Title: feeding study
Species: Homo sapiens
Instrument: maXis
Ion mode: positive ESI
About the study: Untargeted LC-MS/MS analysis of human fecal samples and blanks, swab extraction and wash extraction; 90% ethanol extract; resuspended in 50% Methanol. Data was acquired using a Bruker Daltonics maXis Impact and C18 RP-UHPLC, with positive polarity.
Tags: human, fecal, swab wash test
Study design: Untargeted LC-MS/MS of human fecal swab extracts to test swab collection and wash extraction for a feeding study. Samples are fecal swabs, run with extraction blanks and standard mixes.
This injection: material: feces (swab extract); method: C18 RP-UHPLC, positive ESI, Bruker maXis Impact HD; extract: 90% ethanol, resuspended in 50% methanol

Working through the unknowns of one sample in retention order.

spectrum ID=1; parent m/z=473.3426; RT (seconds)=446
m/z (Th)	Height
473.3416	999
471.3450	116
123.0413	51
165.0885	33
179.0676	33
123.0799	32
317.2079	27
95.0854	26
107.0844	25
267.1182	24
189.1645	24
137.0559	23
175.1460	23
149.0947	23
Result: Small ions: 95.0854 C7H11+.

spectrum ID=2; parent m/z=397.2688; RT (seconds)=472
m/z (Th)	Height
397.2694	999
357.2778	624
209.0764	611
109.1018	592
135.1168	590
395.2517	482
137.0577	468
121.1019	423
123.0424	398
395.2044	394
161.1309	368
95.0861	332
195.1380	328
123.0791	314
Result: Small ions: 135.1168 C10H15+, 121.1019 C9H13+, 109.1018 C8H13+, 95.0861 C7H11+.

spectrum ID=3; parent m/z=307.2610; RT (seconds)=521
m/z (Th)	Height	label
81.0696	999	C6H9+
95.0849	759	C7H11+
109.1007	660	C8H13+
305.1551	525
123.0797	370	C8H11O+
107.0841	250	C8H11+
67.0538	249	C5H7+
173.1306	238
149.1304	202	C11H17+
121.0995	193	C9H13+
159.1169	192	C12H15+
131.0843	184	C10H11+
145.1004	184	C11H13+
119.0841	175	C9H11+
Result: Ion C20H35O2+, likely [M+H]+ of C20H34O2; structure open. Likely class: Fatty Acyls. Estimated probability 0.91.

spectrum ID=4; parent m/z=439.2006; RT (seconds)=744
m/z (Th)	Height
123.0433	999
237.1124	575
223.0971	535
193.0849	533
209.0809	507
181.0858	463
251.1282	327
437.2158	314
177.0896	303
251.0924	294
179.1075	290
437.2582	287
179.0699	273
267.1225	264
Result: Tentative formulas, best first: C28H27N2O3+, score 0.09.
